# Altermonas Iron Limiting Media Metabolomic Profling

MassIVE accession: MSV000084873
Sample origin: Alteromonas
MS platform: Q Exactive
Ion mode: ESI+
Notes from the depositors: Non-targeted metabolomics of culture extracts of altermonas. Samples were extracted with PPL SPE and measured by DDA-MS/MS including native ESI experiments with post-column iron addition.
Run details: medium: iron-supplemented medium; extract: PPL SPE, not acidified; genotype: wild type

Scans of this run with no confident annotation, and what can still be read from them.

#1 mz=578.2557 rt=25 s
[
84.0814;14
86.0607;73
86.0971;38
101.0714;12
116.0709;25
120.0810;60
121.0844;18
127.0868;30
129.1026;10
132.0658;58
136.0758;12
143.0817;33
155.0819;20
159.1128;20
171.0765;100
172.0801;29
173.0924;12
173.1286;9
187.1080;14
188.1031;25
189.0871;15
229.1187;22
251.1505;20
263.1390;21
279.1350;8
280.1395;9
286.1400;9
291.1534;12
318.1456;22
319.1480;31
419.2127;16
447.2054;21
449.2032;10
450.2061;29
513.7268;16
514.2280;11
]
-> Small ions: 171.0765 C7H11N2O3+, 143.0817 C6H11N2O2+, 132.0658 C5H10NO3+, 129.1026 C6H13N2O+, 127.0868 C6H11N2O+, 120.0810 C8H10N+, 116.0709 C5H10NO2+, 101.0714 C4H9N2O+, 86.0971 C5H12N+, 86.0607 C4H8NO+, 84.0814 C5H10N+. Formula: undetermined. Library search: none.

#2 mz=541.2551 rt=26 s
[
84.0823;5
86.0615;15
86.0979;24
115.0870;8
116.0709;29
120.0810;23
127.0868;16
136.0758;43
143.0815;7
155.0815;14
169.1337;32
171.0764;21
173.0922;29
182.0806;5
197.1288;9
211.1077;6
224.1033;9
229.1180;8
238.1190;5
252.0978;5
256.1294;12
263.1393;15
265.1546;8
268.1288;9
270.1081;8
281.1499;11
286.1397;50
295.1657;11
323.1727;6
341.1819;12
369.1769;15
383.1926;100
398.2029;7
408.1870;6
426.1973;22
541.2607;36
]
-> Small ions: 173.0922 C7H13N2O3+, 171.0764 C7H11N2O3+, 143.0815 C6H11N2O2+, 127.0868 C6H11N2O+, 120.0810 C8H10N+, 116.0709 C5H10NO2+, 115.0870 C5H11N2O+. Formula: undetermined. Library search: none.

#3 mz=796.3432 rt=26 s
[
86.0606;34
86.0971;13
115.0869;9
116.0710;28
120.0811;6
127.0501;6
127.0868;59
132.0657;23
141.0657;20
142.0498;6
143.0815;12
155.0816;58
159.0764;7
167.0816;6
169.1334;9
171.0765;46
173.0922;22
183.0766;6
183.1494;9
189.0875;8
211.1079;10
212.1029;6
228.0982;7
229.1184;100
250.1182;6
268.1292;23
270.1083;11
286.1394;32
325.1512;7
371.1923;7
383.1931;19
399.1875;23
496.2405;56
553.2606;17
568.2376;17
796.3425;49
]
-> Small ions: 173.0922 C7H13N2O3+, 171.0765 C7H11N2O3+, 159.0764 C6H11N2O3+, 143.0815 C6H11N2O2+, 142.0498 C6H8NO3+, 141.0657 C6H9N2O2+, 132.0657 C5H10NO3+, 127.0868 C6H11N2O+, 127.0501 C5H7N2O2+, 120.0811 C8H10N+, 116.0710 C5H10NO2+, 115.0869 C5H11N2O+, 86.0971 C5H12N+, 86.0606 C4H8NO+. Formula: undetermined. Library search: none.

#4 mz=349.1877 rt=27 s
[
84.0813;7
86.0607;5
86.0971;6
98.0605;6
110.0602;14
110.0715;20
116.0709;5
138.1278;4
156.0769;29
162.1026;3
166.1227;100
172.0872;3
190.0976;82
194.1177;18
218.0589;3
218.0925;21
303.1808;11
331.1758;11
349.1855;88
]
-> Losses from the precursor: H2O to 331.1758, CH2O2 to 303.1808. Tentative formulas, best first: C17H25N4O4+ (score 0.88, explains 97%). If right, neutral C17H24N4O4, [M+H]+. If C17H25N4O4+: fragments: 331.1758 C17H23N4O3+, 303.1808 C16H23N4O2+, 218.0925 C11H12N3O2+, 194.1177 C11H16NO2+, 190.0976 C10H12N3O+, 166.1227 C10H16NO+, 156.0769 C6H10N3O2+, 138.1278 C9H16N+, 116.0709 C5H10NO2+, 110.0715 C5H8N3+, 110.0602 C6H8NO+, 98.0605 C5H8NO+, 86.0971 C5H12N+, 86.0607 C4H8NO+, 84.0813 C5H10N+. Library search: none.

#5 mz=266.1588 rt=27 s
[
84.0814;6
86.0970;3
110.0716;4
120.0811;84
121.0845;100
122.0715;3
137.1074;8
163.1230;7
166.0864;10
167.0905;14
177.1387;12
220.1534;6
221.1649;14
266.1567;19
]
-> Tentative composition C14H21N2O3+. The selected precursor is its M+1 isotope peak.

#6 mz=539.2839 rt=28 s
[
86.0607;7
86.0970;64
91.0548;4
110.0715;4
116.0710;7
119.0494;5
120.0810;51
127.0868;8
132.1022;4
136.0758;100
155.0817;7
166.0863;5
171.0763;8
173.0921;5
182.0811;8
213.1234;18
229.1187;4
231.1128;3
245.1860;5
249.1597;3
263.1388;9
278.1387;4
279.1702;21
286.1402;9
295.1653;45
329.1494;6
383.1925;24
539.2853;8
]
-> Small ions: 171.0763 C7H11N2O3+, 127.0868 C6H11N2O+, 120.0810 C8H10N+, 116.0710 C5H10NO2+, 86.0970 C5H12N+, 86.0607 C4H8NO+. Formula: undetermined. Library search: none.

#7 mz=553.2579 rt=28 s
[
86.0606;13 (C4H8NO+)
86.0970;6 (C5H12N+)
116.0709;4
127.0868;85 (C6H11N2O+)
132.0657;14 (C5H10NO3+)
136.0758;4
143.0815;4 (C6H11N2O2+)
155.0816;50 (C7H11N2O2+)
167.0815;3
171.0764;20 (C7H11N2O3+)
173.0924;3
183.1495;4
211.1078;4 (C10H15N2O3+)
228.0977;4
229.1184;100 (C10H17N2O4+)
250.1187;11 (C12H16N3O3+)
268.1292;13 (C12H18N3O4+)
286.1399;10 (C12H20N3O5+)
325.1506;13
383.1916;6 (C17H27N4O6+)
399.1874;16 (C17H27N4O7+)
422.2027;15 (C19H28N5O6+)
496.2401;6 (C22H34N5O8+ (C2H3NO lost))
535.2502;4
553.2604;50 (C24H37N6O9+ (precursor))
]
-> [M+H]+ of C24H36N6O9; a weak lead is NCC(=O)N1CCCC1C(=O)N1CC(O)CC1C(=O)NCC(=O)N1CCCC1C(=O)N1CC(O)CC1C(=O)O or something close to it. Confidence 0.55.
Chance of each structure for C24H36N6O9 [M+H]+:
NCC(=O)N1CCCC1C(=O)N1CC(O)CC1C(=O)NCC(=O)N1CCCC1C(=O)N1CC(O)CC1C(=O)O, p=55%
not listed, p=45%

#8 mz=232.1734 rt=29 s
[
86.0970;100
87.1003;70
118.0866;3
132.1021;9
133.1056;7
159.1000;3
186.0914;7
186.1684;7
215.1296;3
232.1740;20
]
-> [M+H]+ of C11H22N2O3; a weak lead is H-Ile-Val-OH, CCC(C)C(N)C(=O)NC(C(=O)O)C(C)C or something close to it. The selected precursor is its M+1 isotope peak. Confidence 0.52.

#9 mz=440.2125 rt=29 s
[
86.0606;14 (C4H8NO+)
86.0970;12 (C5H12N+)
116.0710;17 (C5H10NO2+)
127.0868;100 (C6H11N2O+)
143.0816;4 (C6H11N2O2+)
155.0816;60 (C7H11N2O2+)
169.1337;4 (C9H17N2O+)
171.0764;13 (C7H11N2O3+)
173.0922;14 (C7H13N2O3+)
183.1494;3
211.1440;4 (C11H19N2O2+)
228.0974;3
229.1192;3
229.1546;8 (C11H21N2O3+)
230.1583;8
250.1188;5 (C12H16N3O3+)
266.1141;3
268.1295;10 (C12H18N3O4+)
286.1399;36 (C12H20N3O5+)
325.1508;16 (C14H21N4O5+)
327.2113;5
337.1874;6 (C16H25N4O4+)
383.1923;8 (C17H27N4O6+ (C2H3NO lost))
422.2026;4
440.2126;30 (C19H30N5O7+ (precursor))
]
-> [M+H]+ of C19H29N5O7; probably NCC(=O)N1CCCC1C(=O)N1CC(O)CC1C(=O)NCC(=O)N1CCCC1C(=O)O or a near isomer. Confidence 0.70.
Chance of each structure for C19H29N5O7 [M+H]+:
NCC(=O)N1CCCC1C(=O)N1CC(O)CC1C(=O)NCC(=O)N1CCCC1C(=O)O, p=70%
not listed, p=30%

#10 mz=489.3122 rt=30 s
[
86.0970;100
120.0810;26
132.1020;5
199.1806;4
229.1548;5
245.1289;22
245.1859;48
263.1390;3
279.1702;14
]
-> Tentative formulas, best first: C31H41N2O3+ (score 0.56, explains 98%). If right, neutral C31H40N2O3, [M+H]+. If C31H41N2O3+: main product ions: 279.1702 C15H23N2O3+, 245.1859 C12H25N2O3+, 245.1289 C14H17N2O2+, 229.1548 C11H21N2O3+, 132.1020 C6H14NO2+, 120.0810 C8H10N+, 86.0970 C5H12N+. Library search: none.

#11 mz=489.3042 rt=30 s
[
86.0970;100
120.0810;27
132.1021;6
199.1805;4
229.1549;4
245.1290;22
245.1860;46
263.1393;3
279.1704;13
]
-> Small ions: 132.1021 C6H14NO2+, 120.0810 C8H10N+, 86.0970 C5H12N+. Formula: undetermined. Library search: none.

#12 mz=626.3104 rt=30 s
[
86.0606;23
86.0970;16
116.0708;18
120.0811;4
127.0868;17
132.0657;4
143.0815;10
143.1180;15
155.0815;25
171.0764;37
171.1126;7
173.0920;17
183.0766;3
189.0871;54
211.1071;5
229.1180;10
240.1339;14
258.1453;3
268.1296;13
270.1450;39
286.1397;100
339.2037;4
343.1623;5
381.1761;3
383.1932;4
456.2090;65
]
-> Small ions: 173.0920 C7H13N2O3+, 171.0764 C7H11N2O3+, 143.0815 C6H11N2O2+, 127.0868 C6H11N2O+, 116.0708 C5H10NO2+, 86.0970 C5H12N+, 86.0606 C4H8NO+. Formula: undetermined. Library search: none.

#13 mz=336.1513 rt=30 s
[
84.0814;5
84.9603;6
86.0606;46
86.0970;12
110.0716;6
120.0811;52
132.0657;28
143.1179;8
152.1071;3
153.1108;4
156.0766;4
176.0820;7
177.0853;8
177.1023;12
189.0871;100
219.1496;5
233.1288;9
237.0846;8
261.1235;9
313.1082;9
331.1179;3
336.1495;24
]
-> Small ions: 132.0657 C5H10NO3+, 120.0811 C8H10N+, 86.0970 C5H12N+, 86.0606 C4H8NO+, 84.0814 C5H10N+. Formula: undetermined. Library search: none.

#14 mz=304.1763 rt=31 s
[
84.0814;4 (C5H10N+)
86.0607;3
86.0970;6 (C5H12N+)
91.0547;3
98.0605;6 (C5H8NO+)
120.0810;6 (C8H10N+)
136.0761;3
175.0868;3
200.1070;4 (C13H14NO+)
216.1499;3
217.1337;25 (C13H17N2O+ (C2H5N3O lost))
244.1443;5 (C14H18N3O+ (CH4N2O lost))
245.1285;86 (C14H17N2O2+ (CH5N3 lost))
263.1396;4
287.1505;15 (C15H19N4O2+ (NH3 lost))
304.1768;100 (C15H22N5O2+ (precursor))
]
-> [M+H]+ of C15H21N5O2; a weak lead is N=C(N)NCCCC1NC(=O)C(Cc2ccccc2)NC1=O or something close to it. Confidence 0.52.
Chance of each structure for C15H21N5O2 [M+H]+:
N=C(N)NCCCC1NC(=O)C(Cc2ccccc2)NC1=O, p=43%
not listed, p=57%

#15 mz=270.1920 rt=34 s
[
84.0814;3
86.0970;9 (C5H12N+)
98.0605;5 (C5H8NO+)
110.0717;4 (C5H8N3+)
182.1654;3
183.1494;21 (C10H19N2O+ (C2H5N3O lost))
193.0974;5
198.0553;3
210.1600;3 (C11H20N3O+ (CH4N2O lost))
211.1087;3
211.1442;79 (C11H19N2O2+ (CH5N3 lost))
216.0656;4
234.0764;3
252.1447;5
253.1660;15 (C12H21N4O2+ (NH3 lost))
270.1925;100 (C12H24N5O2+ (precursor))
]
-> [M+H]+ of C12H23N5O2; a weak lead is cyclo(L-Leu-Arg), CC(C)CC1NC(=O)C(CCCNC(=N)N)NC1=O or something close to it. Class: Carboxylic acids and derivatives. Confidence 0.50.
Chance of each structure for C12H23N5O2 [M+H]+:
cyclo(L-Leu-Arg), CC(C)CC1NC(=O)C(CCCNC(=N)N)NC1=O, p=36%
CCC(C)C1NC(=O)C(CCCNC(=N)N)NC1=O (in silico), p=8%
not listed, p=56%
